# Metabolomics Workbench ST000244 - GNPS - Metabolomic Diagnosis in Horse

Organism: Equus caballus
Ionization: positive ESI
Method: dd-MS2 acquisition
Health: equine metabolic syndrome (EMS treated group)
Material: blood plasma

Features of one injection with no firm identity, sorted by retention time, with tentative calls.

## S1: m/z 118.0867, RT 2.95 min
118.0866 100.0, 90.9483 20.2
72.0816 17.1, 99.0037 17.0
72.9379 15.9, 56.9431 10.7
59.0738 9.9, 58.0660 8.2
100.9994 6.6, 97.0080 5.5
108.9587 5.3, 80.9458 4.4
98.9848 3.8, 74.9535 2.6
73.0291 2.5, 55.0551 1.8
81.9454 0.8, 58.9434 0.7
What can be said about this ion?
Ion formula C5H12NO2+; adduct and structure open.

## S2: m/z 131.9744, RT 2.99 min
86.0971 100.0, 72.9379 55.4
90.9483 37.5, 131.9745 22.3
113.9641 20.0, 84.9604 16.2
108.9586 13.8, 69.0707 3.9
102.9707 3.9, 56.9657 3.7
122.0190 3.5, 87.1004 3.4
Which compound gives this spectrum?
Reads as inorganic or metal-containing ion. (p = 0.80)

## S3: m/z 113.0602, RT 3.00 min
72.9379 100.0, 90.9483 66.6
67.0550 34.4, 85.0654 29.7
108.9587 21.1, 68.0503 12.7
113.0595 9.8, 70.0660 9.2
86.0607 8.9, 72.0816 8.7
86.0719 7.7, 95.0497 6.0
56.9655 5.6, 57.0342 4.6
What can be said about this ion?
C6H9O2+; most likely C6H8O2 as [M+H]+. No structure assigned. Some main peaks are unassigned, so the spectrum may be mixed.

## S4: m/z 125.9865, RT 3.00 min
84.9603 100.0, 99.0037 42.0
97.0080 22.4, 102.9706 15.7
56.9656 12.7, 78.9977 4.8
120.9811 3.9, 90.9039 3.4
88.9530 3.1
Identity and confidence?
Reads as inorganic or metal-containing ion. (p = 0.80)

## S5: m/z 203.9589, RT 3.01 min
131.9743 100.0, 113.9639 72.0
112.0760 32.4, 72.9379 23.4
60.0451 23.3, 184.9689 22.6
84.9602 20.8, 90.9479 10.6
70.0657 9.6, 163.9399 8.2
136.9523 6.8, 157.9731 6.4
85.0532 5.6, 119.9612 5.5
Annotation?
Reads as inorganic or metal-containing ion. (p = 0.80)

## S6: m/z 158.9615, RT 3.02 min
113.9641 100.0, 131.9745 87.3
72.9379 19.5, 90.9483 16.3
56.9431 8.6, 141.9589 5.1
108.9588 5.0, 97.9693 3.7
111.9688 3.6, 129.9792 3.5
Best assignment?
Reads as inorganic or metal-containing ion. (p = 0.80)

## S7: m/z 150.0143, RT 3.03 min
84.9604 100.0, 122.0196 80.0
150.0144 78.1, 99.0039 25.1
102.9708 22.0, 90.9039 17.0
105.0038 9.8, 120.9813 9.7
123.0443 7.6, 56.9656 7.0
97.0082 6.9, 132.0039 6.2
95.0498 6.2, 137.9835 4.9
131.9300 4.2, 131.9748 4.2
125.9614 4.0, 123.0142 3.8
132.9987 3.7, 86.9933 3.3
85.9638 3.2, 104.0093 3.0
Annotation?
Reads as inorganic or metal-containing ion. (p = 0.80)

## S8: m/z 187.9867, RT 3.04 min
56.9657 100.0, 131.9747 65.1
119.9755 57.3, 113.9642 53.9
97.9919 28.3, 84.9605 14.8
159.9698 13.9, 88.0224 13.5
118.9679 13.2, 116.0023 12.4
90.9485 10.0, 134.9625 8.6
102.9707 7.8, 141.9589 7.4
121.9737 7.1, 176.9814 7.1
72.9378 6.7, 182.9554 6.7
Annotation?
Reads as inorganic or metal-containing ion. (p = 0.80)

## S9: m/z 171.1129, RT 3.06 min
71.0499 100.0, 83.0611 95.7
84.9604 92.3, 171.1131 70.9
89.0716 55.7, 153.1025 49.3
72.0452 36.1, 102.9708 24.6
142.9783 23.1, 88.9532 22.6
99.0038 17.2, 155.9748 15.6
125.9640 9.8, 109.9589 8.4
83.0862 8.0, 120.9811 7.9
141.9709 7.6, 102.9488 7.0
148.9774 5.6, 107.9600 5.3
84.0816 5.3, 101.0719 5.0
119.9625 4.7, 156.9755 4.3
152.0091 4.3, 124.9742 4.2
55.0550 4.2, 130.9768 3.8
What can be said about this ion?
C8H15N2O2+; most likely C8H14N2O2 as [M+H]+. No structure assigned. (p = 0.82).
Fragment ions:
- 171.1131 precursor
- 153.1025 C8H13N2O+ (loss of H2O)
- 101.0719 C4H9N2O+ (loss of C4H6O)
- 89.0716 C3H9N2O+ (loss of C5H6O)
- 84.0816 C5H10N+ (loss of C3H5NO2)
- 83.0862 C6H11+ (loss of C2H4N2O2)
- 83.0611 C4H7N2+ (loss of C4H8O2)
- 72.0452 C3H6NO+ (loss of C5H9NO)
- 71.0499 C4H7O+
- 55.0550 C4H7+

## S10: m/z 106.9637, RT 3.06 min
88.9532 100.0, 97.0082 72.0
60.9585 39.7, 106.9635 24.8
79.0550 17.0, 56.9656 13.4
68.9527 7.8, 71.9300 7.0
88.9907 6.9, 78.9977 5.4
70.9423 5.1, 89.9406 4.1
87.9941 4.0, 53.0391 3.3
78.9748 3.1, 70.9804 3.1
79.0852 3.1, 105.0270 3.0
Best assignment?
Mass differences fit H2O to 88.9532, CH2O2 to 60.9585. No formula scored well. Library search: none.

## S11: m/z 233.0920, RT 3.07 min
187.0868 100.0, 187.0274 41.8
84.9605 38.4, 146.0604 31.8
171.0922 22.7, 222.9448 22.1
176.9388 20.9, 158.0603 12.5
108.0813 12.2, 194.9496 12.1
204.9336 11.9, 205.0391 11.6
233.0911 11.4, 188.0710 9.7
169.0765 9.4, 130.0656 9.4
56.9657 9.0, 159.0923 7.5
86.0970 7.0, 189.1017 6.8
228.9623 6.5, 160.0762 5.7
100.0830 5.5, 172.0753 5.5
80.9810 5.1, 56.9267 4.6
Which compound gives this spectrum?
C12H13N2O3+; most likely C12H12N2O3 as [M+H]+. No structure assigned. (p = 0.79).
Fragment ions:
- 233.0911 precursor
- 189.1017 C11H13N2O+ (loss of CO2)
- 188.0710 C11H10NO2+ (loss of CH3NO)
- 187.0868 C11H11N2O+ (loss of CH2O2)
- 172.0753 C11H10NO+ (loss of CH3NO2)
- 171.0922 C11H11N2+ (loss of CH2O3)
- 169.0765 C11H9N2+ (loss of CH2O2 + H2O)
- 160.0762 C10H10NO+ (loss of C2H3NO2)
- 159.0923 C10H11N2+ (loss of C2H2O3)
- 158.0603 C10H8NO+ (loss of C2H5NO2)
- 146.0604 C9H8NO+ (loss of C3H5NO2)
- 130.0656 C9H8N+
- 108.0813 C7H10N+

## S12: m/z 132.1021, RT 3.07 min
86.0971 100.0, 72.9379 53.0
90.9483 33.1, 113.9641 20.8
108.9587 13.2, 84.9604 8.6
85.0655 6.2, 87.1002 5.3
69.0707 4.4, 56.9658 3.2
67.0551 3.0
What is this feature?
Tentatively Leucine, CC(C)CC(N)C(=O)O or a related isomer (C6H13NO2, [M+H]+).

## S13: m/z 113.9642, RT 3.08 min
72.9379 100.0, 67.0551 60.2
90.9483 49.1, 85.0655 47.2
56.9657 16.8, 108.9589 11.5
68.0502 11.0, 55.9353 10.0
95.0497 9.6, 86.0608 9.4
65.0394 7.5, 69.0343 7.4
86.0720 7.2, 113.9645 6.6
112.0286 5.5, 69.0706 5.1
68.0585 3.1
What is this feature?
Probably not a sample metabolite as such: iron adduct ion, FeC2H4NO+. (p = 0.97)

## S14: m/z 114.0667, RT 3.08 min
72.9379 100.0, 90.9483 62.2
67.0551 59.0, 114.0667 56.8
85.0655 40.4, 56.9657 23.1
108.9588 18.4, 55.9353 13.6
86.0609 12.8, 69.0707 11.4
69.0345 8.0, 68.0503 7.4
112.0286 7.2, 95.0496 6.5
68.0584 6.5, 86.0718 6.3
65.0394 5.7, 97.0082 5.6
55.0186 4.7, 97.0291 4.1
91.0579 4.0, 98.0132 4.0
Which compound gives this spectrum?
Best ion formula, uncertain: C4H8N3O+. The call may need more than this one scan. Some main peaks are unassigned, so the spectrum may be mixed.

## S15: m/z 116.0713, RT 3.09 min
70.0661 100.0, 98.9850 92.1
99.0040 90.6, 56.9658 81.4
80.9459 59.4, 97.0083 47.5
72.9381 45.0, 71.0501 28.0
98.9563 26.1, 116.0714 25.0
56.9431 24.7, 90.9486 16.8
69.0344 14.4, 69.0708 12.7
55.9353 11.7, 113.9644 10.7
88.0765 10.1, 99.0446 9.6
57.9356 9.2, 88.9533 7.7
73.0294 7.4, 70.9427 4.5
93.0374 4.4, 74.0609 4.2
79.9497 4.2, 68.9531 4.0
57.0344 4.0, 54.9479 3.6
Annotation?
C5H10NO2+; most likely C5H9NO2 as [M+H]+. No structure assigned. Some main peaks are unassigned, so the spectrum may be mixed.

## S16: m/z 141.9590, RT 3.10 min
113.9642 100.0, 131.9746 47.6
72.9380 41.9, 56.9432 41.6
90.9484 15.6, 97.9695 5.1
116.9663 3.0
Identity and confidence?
Reads as inorganic or metal-containing ion. (p = 0.80)

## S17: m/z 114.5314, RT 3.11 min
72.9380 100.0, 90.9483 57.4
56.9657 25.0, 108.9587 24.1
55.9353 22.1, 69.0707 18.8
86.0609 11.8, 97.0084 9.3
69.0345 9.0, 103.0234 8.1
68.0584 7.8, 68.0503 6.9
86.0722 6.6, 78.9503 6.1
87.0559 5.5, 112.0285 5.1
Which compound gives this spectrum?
No formula scored well. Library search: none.

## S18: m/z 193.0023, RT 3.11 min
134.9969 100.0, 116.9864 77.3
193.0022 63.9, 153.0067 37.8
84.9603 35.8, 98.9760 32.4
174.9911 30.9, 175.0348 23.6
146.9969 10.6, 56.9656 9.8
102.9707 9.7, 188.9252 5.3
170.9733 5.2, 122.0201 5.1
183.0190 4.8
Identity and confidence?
Reads as metal adduct ion. (p = 0.63)

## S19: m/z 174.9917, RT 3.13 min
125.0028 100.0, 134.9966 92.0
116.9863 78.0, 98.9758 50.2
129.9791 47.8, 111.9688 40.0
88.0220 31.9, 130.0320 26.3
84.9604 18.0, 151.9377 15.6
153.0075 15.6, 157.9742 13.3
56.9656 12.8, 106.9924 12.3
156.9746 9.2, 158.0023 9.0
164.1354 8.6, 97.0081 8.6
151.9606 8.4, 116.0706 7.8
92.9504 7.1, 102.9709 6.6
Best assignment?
Probably not a sample metabolite as such: calcium adduct ion, CaC5H6NO2Na+. (p = 0.74)
